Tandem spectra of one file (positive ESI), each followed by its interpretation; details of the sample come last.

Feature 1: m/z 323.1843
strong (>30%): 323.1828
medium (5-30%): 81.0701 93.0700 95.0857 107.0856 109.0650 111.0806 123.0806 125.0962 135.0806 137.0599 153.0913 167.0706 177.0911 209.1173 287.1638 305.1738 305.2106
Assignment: Neutral losses: H2O to 305.1738, 2 H2O to 287.1638. Formula candidates: C18H27O5+ (score 0.83, explains 90%). If C18H27O5+: assigned ions: 287.1638 C18H23O3+, 209.1173 C12H17O3+, 177.0911 C11H13O2+, 167.0706 C9H11O3+, 153.0913 C9H13O2+, 137.0599 C8H9O2+, 135.0806 C9H11O+, 125.0962 C8H13O+, 123.0806 C8H11O+, 111.0806 C7H11O+, 109.0650 C7H9O+, 107.0856 C8H11+, 95.0857 C7H11+, 93.0700 C7H9+, 81.0701 C6H9+. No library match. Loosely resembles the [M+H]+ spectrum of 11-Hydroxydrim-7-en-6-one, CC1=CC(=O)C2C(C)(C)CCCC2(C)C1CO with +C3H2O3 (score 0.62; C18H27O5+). tR 9.8 min.

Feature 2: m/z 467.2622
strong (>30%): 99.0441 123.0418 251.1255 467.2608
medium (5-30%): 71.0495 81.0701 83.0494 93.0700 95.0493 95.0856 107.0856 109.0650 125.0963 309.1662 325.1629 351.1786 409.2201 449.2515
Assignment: Tentative composition C23H40NaO8+. (p = 0.59). tR 10.0 min.
Fragment ions: 467.2608 C23H40NaO8+ precursor; 449.2515 C23H38NaO7+ (H2O lost); 409.2201 C20H34NaO7+ (C3H6O lost); 351.1786 C17H28NaO6+ (C6H12O2 lost); 325.1629 C15H26NaO6+ (C8H14O2 lost); 251.1255 C12H20NaO4+; 125.0963 C8H13O+; 123.0418 C5H8NaO2+; 109.0650 C7H9O+; 107.0856 C8H11+; 99.0441 C5H7O2+; 95.0856 C7H11+; 95.0493 C6H7O+; 93.0700 C7H9+; 83.0494 C5H7O+; 81.0701 C6H9+; 71.0495 C4H7O+

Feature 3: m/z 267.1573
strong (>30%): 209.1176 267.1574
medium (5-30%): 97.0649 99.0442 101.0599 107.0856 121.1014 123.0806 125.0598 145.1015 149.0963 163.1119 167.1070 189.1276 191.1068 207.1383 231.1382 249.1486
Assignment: Tentative composition C13H24NaO4+. A better scan would help confirm this. (p = 0.74). tR 9.0 min.
Fragment ions: 267.1574 C13H24NaO4+ precursor; 207.1383 C13H19O2+ (H5NaO2 lost); 189.1276 C13H17O+ (H7NaO3 lost); 167.1070 C10H15O2+ (C3H9NaO2 lost); 163.1119 C11H15O+ (C2H9NaO3 lost); 149.0963 C10H13O+ (C3H11NaO3 lost); 145.1015 C11H13+ (C2H11NaO4 lost); 125.0598 C7H9O2+ (C6H15NaO2 lost); 123.0806 C8H11O+ (C5H13NaO3 lost); 121.1014 C9H13+ (C4H11NaO4 lost); 107.0856 C8H11+ (C5H13NaO4 lost); 101.0599 C5H9O2+ (C8H15NaO2 lost); 99.0442 C5H7O2+ (C8H17NaO2 lost); 97.0649 C6H9O+ (C7H15NaO3 lost)
Ranked candidates for C13H24O4 [M+Na]+: Brassylic acid, O=C(O)CCCCCCCCCCCC(=O)O (23%); CC(C)C(O)C1(C)CCC(C(=O)O)C(C)(C)O1 (3%); none of these (74%)

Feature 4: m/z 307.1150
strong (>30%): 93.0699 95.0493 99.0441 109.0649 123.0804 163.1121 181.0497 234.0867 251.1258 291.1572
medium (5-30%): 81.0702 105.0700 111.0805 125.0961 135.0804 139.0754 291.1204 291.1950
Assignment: Tentative composition C14H20NaO6+. (p = 0.63). tR 8.5 min.
Fragment ions: 251.1258 C12H20NaO4+ (C2O2 lost); 234.0867 C11H15NaO4+•; 181.0497 C9H9O4+ (C5H11NaO2 lost); 163.1121 C11H15O+ (C3H5NaO5 lost); 139.0754 C8H11O2+ (C6H9NaO4 lost); 135.0804 C9H11O+ (C5H9NaO5 lost); 125.0961 C8H13O+ (C6H7NaO5 lost); 123.0804 C8H11O+ (C6H9NaO5 lost); 111.0805 C7H11O+ (C7H9NaO5 lost); 109.0649 C7H9O+ (C7H11NaO5 lost); 105.0700 C8H9+; 99.0441 C5H7O2+; 95.0493 C6H7O+; 93.0699 C7H9+; 81.0702 C6H9+

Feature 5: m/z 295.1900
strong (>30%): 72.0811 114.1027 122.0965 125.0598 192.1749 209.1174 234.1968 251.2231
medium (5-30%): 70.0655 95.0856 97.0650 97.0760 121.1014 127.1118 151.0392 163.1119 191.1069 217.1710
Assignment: Fragments with one fitting formula: 163.1119 C11H15O+, 127.1118 C8H15O+, 125.0598 C7H9O2+, 122.0965 C8H12N+, 121.1014 C9H13+, 114.1027 C5H12N3+, 97.0760 C5H9N2+, 97.0650 C6H9O+, 95.0856 C7H11+, 72.0811 C4H10N+, 70.0655 C4H8N+. Commonly read as 70.0655 (proline immonium), though other structures fit. No confident formula. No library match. tR 8.7 min.

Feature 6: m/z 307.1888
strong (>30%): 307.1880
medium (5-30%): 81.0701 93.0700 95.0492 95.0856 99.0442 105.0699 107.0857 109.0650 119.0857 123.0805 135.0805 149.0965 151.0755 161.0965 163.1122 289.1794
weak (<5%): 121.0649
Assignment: Neutral losses: H2O to 289.1794. Fragments with one fitting formula: 163.1122 C11H15O+, 149.0965 C10H13O+, 135.0805 C9H11O+, 123.0805 C8H11O+, 121.0649 C8H9O+, 119.0857 C9H11+, 109.0650 C7H9O+, 107.0857 C8H11+, 105.0699 C8H9+, 99.0442 C5H7O2+, 95.0856 C7H11+, 95.0492 C6H7O+, 93.0700 C7H9+, 81.0701 C6H9+. No confident formula. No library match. tR 9.4 min.

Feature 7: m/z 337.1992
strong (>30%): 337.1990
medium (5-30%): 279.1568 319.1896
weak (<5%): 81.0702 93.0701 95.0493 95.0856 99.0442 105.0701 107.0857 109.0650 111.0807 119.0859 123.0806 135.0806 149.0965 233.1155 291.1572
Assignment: Neutral losses: H2O to 319.1896, C2H6O to 291.1572. Fragments with one fitting formula: 135.0806 C9H11O+, 123.0806 C8H11O+, 119.0859 C9H11+, 111.0807 C7H11O+, 109.0650 C7H9O+, 107.0857 C8H11+, 105.0701 C8H9+, 99.0442 C5H7O2+, 95.0856 C7H11+, 95.0493 C6H7O+, 93.0701 C7H9+, 81.0702 C6H9+. Formula candidates: C17H30NaO5+ (score 0.41, explains 100%). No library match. tR 9.6 min.

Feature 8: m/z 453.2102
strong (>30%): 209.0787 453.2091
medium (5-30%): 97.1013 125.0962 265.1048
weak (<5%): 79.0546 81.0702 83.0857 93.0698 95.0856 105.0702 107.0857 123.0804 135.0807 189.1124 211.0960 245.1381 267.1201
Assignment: Ion C21H34NaO9+, likely [M+Na]+ of C21H34O9; structure open. (p = 0.89). tR 9.8 min.
Fragment ions: 453.2091 C21H34NaO9+ precursor; 267.1201 C12H20NaO5+ (C9H14O4 lost); 265.1048 C12H18NaO5+ (C9H16O4 lost); 245.1381 C12H21O5+; 209.0787 C9H14NaO4+; 189.1124 C9H17O4+; 125.0962 C8H13O+; 123.0804 C8H11O+; 107.0857 C8H11+; 97.1013 C7H13+

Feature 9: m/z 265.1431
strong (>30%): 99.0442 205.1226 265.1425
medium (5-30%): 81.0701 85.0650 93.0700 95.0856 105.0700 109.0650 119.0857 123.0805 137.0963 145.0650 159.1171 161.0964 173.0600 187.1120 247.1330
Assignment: Composition C15H21O4+; not identified further. A better scan would help confirm this. (p = 0.94). tR 9.6 min.
Fragment ions: 265.1425 C15H21O4+ precursor; 247.1330 C15H19O3+ (H2O lost); 205.1226 C13H17O2+ (C2H4O2 lost); 187.1120 C13H15O+ (C2H6O3 lost); 161.0964 C11H13O+ (C4H8O3 lost); 159.1171 C12H15+ (C3H6O4 lost); 145.0650 C10H9O+ (C5H12O3 lost); 137.0963 C9H13O+ (C6H8O3 lost); 123.0805 C8H11O+ (C7H10O3 lost); 119.0857 C9H11+ (C6H10O4 lost); 109.0650 C7H9O+ (C8H12O3 lost); 105.0700 C8H9+ (C7H12O4 lost); 99.0442 C5H7O2+ (C10H14O2 lost); 95.0856 C7H11+ (C8H10O4 lost); 93.0700 C7H9+ (C8H12O4 lost); 85.0650 C5H9O+ (C10H12O3 lost); 81.0701 C6H9+ (C9H12O4 lost)

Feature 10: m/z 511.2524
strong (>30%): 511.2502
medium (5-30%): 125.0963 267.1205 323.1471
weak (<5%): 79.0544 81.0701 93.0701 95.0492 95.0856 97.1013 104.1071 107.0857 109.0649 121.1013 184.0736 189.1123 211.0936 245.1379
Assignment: Tentative composition C24H40NaO10+. (p = 0.88). tR 9.9 min.
Fragment ions: 511.2502 C24H40NaO10+ precursor; 323.1471 C15H24NaO6+ (C9H16O4 lost); 267.1205 C12H20NaO5+; 245.1379 C12H21O5+; 211.0936 C9H16NaO4+; 189.1123 C9H17O4+; 184.0736 C9H12O4+•; 125.0963 C8H13O+; 121.1013 C9H13+; 109.0649 C7H9O+; 107.0857 C8H11+; 97.1013 C7H13+; 95.0856 C7H11+; 95.0492 C6H7O+; 93.0701 C7H9+; 81.0701 C6H9+; 79.0544 C6H7+

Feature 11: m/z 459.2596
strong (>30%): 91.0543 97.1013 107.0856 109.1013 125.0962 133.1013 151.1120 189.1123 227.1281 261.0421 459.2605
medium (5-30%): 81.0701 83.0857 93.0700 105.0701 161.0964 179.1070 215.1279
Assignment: Tentative composition C23H39O9+. (p = 0.83). tR 9.9 min.
Fragment ions: 459.2605 C23H39O9+ precursor; 227.1281 C12H19O4+; 215.1279 C11H19O4+; 189.1123 C9H17O4+; 179.1070 C11H15O2+; 161.0964 C11H13O+; 151.1120 C10H15O+; 133.1013 C10H13+; 125.0962 C8H13O+; 109.1013 C8H13+; 107.0856 C8H11+; 105.0701 C8H9+; 97.1013 C7H13+; 93.0700 C7H9+; 91.0543 C7H7+; 83.0857 C6H11+; 81.0701 C6H9+

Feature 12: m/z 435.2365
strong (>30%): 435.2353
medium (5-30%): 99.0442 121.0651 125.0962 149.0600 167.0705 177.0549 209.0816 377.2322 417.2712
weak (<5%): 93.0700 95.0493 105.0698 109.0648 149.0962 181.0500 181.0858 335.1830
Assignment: Tentative composition C22H36NaO7+. (p = 0.56). tR 9.5 min.
Fragment ions: 435.2353 C22H36NaO7+ precursor; 377.2322 C22H33O5+ (H3NaO2 lost); 335.1830 C17H28NaO5+ (C5H8O2 lost); 209.0816 C11H13O4+; 181.0858 C10H13O3+; 181.0500 C9H9O4+; 177.0549 C10H9O3+; 167.0705 C9H11O3+; 149.0962 C10H13O+; 149.0600 C9H9O2+; 125.0962 C8H13O+; 121.0651 C8H9O+; 109.0648 C7H9O+; 105.0698 C8H9+; 99.0442 C5H7O2+; 95.0493 C6H7O+; 93.0700 C7H9+

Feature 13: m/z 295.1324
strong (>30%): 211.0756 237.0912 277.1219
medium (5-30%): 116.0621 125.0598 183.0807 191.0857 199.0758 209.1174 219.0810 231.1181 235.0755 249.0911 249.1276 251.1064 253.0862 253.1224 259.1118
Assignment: Ion C19H19O3+, likely [M+H]+ of C19H18O3; structure open. A better scan would help confirm this. (p = 0.72). tR 8.4 min.
Fragment ions: 277.1219 C19H17O2+ (H2O lost); 259.1118 C19H15O+ (2 H2O lost); 253.1224 C17H17O2+ (C2H2O lost); 253.0862 C16H13O3+ (C3H6 lost); 251.1064 C17H15O2+ (C2H4O lost); 249.1276 C18H17O+ (CH2O2 lost); 249.0911 C17H13O2+ (C2H6O lost); 237.0912 C16H13O2+ (C3H6O lost); 235.0755 C16H11O2+ (C3H8O lost); 231.1181 C18H15+ (CH2O2 + H2O lost); 219.0810 C16H11O+ (C3H8O2 lost); 211.0756 C14H11O2+ (C5H8O lost); 199.0758 C13H11O2+ (C6H8O lost); 191.0857 C15H11+ (C4H8O3 lost); 183.0807 C13H11O+ (C6H8O2 lost); 125.0598 C7H9O2+ (C12H10O lost); 116.0621 C9H8+•
Ranked candidates for C19H18O3 [M+H]+: O=C1C=CCCc2ccc(O)c(c2)-c2cc(ccc2O)CC1 (10%); O=C1C=CCCCc2ccc(O)c(c2)-c2cc(ccc2O)C1 (5%); O=C1C=CCc2ccc(O)c(c2)-c2cc(ccc2O)CCC1 (3%); none of these (82%)

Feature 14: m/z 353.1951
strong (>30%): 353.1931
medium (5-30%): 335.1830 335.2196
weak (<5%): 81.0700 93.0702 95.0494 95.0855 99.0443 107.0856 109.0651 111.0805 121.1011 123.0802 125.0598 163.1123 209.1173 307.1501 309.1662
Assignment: Fragments with one fitting formula: 125.0598 C7H9O2+, 121.1011 C9H13+, 109.0651 C7H9O+, 107.0856 C8H11+, 95.0855 C7H11+, 95.0494 C6H7O+, 93.0702 C7H9+, 81.0700 C6H9+. No confident formula. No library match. tR 9.0 min.

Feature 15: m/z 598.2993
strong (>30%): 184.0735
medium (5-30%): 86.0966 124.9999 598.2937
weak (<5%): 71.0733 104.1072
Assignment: Formula candidates: C31H45NNaO9+ (score 0.51, explains 100%). The first would be C31H45NO9 as [M+Na]+. If C31H45NNaO9+: fragments: 184.0735 C10H11NNaO+, 86.0966 C5H12N+. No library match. tR 9.1 min.

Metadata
Species: Solanum lycopersicum
MS platform: Q Exactive
Study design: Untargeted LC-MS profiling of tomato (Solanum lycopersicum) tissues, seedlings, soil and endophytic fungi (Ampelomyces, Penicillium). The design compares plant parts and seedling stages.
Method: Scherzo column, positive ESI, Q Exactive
Material: Locular Tissue
Extract: methanol-water (1:1)
Data set: Tomato Endophyte Positive Mode
